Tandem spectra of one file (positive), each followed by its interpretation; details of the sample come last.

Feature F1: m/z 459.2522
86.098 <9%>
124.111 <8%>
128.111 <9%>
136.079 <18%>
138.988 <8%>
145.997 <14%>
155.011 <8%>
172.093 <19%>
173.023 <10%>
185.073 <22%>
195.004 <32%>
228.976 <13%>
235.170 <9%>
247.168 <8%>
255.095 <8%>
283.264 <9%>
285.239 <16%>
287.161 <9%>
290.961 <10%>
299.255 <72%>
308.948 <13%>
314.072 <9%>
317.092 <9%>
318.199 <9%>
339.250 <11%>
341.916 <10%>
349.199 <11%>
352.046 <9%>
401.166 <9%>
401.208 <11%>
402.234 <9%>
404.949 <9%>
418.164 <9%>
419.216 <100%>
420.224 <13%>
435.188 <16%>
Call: Low-mass fragments fit 86.098 C5H12N+. Retention 6.2 min.

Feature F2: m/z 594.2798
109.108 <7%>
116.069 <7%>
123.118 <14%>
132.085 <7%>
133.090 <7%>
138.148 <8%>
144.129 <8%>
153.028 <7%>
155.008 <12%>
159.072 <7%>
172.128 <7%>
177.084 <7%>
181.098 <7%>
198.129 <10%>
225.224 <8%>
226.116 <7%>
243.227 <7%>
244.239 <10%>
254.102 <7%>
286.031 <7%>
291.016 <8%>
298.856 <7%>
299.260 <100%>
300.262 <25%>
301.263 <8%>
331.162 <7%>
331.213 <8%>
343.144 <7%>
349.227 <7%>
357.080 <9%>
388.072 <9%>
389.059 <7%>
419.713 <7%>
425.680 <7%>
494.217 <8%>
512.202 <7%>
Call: Low-mass fragments fit 123.118 C9H15+, 116.069 C5H10NO2+. Retention 5.8 min.

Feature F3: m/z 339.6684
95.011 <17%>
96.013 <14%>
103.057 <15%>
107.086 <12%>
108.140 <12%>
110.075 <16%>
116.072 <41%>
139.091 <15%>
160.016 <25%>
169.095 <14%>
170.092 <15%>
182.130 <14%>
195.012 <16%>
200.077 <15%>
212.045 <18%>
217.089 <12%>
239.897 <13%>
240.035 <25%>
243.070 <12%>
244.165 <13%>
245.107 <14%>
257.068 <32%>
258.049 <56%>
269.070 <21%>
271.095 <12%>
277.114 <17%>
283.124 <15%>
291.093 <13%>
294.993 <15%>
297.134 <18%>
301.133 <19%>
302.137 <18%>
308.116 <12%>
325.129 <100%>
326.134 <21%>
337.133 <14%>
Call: Low-mass fragments fit 116.072 C5H10NO2+. Retention 5.3 min.

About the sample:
Source given for the study: environmental samples
Mass spectrometer: maXis
Study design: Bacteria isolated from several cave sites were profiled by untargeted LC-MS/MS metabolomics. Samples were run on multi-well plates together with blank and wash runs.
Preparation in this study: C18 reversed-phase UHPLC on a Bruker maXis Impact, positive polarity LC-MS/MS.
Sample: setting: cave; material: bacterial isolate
Dataset: Cave Bacteria Metabolic Profiling
Repository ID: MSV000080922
